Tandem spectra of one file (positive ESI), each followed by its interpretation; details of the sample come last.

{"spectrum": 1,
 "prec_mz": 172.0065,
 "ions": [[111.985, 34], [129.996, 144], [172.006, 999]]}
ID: Likely formula C6H5NO3S ([M+H]+, ion C6H6NO3S+). Estimated probability 0.75. Retention 3.9 min. CE 40.
Peak assignments: 111.985 = C4H2NOS+; 129.996 = C4H4NO2S+; 172.006 = C6H6NO3S+ precursor

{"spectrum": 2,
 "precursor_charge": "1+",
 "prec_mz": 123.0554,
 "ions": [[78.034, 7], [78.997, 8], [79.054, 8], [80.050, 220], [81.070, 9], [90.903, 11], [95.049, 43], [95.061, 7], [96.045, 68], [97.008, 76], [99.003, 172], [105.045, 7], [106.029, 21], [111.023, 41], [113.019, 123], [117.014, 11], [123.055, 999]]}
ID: [M+H]+ of C6H6N2O, probably Nicotinamide, NC(=O)c1cccnc1. Retention 3.9 min. CE 40.

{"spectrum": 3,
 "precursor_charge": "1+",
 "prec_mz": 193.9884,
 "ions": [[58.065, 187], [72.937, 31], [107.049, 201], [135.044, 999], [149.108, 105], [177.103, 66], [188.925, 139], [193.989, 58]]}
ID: Best ion formula, uncertain: C6H5NNaO3S+. This ion alone may not settle the call. Much of the strong signal is not assigned to this ion. Retention 3.9 min. CE 40.

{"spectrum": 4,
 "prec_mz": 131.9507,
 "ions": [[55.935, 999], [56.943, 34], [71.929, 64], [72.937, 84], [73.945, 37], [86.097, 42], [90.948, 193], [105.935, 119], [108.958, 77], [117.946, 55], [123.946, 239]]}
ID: Reads as inorganic or metal-containing ion. Estimated probability 0.80. Retention 4.0 min. CE 40.

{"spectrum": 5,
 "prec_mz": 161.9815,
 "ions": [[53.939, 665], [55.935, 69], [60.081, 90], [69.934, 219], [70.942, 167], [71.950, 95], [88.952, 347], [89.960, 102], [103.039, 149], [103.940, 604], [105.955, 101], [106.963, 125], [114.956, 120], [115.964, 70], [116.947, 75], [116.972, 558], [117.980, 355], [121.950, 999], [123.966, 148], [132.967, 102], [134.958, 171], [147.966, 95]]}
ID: Reads as inorganic or metal-containing ion. Estimated probability 0.80. The spectrum may be mixed. Retention 4.0 min. CE 40.

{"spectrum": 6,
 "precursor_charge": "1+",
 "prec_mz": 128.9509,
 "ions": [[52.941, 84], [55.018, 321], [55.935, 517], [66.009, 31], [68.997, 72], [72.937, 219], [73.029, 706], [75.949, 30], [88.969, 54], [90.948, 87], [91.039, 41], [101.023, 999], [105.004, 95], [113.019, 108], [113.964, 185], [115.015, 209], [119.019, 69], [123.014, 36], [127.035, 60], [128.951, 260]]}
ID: Reads as inorganic or metal-containing ion. A better scan would help confirm this. Estimated probability 0.78. The spectrum may be mixed. Retention 4.0 min. CE 40.

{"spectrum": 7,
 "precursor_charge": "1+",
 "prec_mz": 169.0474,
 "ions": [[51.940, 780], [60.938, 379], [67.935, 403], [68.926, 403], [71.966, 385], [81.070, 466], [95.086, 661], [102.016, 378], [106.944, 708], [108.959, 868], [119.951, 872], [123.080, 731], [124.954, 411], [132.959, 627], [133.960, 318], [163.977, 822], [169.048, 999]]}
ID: Best ion formula, uncertain: C6H10NaO4+. This ion alone may not settle the call. Much of the strong signal is not assigned to this ion. Retention 4.0 min. CE 40.

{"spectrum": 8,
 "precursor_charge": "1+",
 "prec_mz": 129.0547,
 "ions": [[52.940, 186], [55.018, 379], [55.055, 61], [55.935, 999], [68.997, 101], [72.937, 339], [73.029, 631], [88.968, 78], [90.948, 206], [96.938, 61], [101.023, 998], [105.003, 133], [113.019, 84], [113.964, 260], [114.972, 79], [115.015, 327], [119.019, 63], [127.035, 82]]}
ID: Best ion formula, uncertain: C6H9O3+. This ion alone may not settle the call. The spectrum may be mixed. Retention 4.0 min. CE 40.

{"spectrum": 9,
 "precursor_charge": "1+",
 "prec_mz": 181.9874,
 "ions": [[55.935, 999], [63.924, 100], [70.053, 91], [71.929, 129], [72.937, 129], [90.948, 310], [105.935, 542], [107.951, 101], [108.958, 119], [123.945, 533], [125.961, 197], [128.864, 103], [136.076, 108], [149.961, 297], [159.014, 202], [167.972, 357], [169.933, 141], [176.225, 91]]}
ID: Reads as inorganic or metal-containing ion. Estimated probability 0.80. Retention 4.0 min. CE 40.

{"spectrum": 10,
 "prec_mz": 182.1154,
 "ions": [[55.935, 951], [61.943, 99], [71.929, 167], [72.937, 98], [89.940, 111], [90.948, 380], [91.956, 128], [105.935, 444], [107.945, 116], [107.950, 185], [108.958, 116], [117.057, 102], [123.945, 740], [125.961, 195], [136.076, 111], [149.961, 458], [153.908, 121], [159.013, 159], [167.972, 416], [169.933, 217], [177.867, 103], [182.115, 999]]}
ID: Ion formula C8H17NNaO2+; adduct and structure open. This ion alone may not settle the call. Much of the strong signal is not assigned to this ion. The spectrum may be mixed. Retention 4.1 min. CE 40.

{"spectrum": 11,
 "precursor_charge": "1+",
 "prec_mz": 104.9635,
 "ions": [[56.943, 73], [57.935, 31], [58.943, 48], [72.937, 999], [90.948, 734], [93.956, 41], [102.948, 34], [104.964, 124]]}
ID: Reads as inorganic or metal-containing ion. Estimated probability 0.80. Retention 4.1 min. CE 40.

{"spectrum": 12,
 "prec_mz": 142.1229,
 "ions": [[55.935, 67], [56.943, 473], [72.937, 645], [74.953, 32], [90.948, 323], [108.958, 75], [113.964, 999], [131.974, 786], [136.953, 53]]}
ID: Reads as inorganic or metal-containing ion. Estimated probability 0.80. The spectrum may be mixed. Retention 4.1 min. CE 40.

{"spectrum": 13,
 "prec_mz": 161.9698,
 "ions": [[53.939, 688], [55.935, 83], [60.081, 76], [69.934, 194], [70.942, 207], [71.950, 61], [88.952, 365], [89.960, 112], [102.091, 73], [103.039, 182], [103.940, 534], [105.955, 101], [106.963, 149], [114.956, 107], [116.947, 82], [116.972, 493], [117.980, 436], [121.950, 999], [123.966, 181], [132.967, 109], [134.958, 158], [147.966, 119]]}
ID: Reads as inorganic or metal-containing ion. Estimated probability 0.80. Retention 4.1 min. CE 40.

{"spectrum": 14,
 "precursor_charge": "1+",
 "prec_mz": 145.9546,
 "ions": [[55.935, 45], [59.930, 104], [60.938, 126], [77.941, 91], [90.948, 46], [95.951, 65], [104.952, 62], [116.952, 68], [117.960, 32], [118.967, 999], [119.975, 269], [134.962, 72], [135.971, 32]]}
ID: Reads as inorganic or metal-containing ion. Estimated probability 0.80. Retention 4.2 min. CE 40.

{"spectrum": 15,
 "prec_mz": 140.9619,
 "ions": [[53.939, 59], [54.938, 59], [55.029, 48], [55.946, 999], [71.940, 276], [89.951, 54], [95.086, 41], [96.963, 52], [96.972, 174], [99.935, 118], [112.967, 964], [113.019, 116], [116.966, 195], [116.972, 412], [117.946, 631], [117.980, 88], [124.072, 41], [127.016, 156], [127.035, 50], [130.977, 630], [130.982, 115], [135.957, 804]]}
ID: Reads as inorganic or metal-containing ion. Estimated probability 0.80. Retention 4.3 min. CE 40.

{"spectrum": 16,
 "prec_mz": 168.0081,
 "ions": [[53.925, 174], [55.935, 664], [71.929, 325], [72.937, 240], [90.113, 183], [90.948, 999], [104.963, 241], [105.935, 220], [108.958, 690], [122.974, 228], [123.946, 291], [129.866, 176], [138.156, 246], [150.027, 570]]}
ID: Reads as inorganic or metal-containing ion. Estimated probability 0.80. Retention 4.3 min. CE 40.

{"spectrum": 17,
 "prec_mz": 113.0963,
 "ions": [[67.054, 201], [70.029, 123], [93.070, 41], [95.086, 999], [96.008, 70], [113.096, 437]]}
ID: Likely formula C7H12O ([M+H]+, ion C7H13O+). Class: Organooxygen compounds. Estimated probability 0.86. Retention 4.3 min. CE 40.
Possible structures for C7H12O [M+H]+ (probability): 2-methylcyclohexanone, CC1CCCCC1=O (0.49); not listed (0.51)
Peak assignments: 67.054 = C5H7+; 95.086 = C7H11+; 113.096 = C7H13O+ precursor

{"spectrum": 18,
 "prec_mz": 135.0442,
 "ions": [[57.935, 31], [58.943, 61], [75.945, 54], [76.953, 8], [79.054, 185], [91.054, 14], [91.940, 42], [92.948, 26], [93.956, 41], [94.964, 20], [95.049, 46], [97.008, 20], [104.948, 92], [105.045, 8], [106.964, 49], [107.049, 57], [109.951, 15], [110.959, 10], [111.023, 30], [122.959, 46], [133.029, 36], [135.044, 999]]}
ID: Best ion formula, uncertain: C8H7O2+. Possibly formed in the source. Retention 4.3 min. CE 40.

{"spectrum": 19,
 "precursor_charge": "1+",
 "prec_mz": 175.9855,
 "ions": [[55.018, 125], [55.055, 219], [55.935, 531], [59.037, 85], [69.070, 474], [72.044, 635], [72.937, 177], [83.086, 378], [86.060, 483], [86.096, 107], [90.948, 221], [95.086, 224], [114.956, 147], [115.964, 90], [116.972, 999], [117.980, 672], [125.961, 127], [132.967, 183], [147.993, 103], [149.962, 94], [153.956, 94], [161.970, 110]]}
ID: Reads as inorganic or metal-containing ion. A better scan would help confirm this. Estimated probability 0.78. The spectrum may be mixed. Retention 4.3 min. CE 40.

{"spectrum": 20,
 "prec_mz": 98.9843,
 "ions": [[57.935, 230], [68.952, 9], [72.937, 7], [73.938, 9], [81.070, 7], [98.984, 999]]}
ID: Reads as inorganic or metal-containing ion. Estimated probability 0.80. The spectrum may be mixed. Retention 4.4 min. CE 40.

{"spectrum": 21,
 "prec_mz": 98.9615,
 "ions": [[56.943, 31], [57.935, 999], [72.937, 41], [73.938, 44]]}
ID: Reads as inorganic or metal-containing ion. Estimated probability 0.80. The spectrum may be mixed. Retention 4.4 min. CE 40.

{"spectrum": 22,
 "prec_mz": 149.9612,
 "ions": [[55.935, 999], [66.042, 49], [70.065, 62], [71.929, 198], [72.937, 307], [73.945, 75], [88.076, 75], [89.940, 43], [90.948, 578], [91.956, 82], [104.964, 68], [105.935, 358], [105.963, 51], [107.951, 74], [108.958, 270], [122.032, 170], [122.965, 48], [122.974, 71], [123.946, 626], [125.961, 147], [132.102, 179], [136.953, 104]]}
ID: Reads as inorganic or metal-containing ion. Estimated probability 0.80. Retention 4.4 min. CE 40.

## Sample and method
Organism or sample type: Mus musculus
Mass spectrometer: Thermo Q Exactive HF hybrid Orbitrap
Genotype: wild type
Treatment: cold exposure 4 C
Material: brown adipose tissue
Time: 2 days
Method: positive mode, BEH C18
Data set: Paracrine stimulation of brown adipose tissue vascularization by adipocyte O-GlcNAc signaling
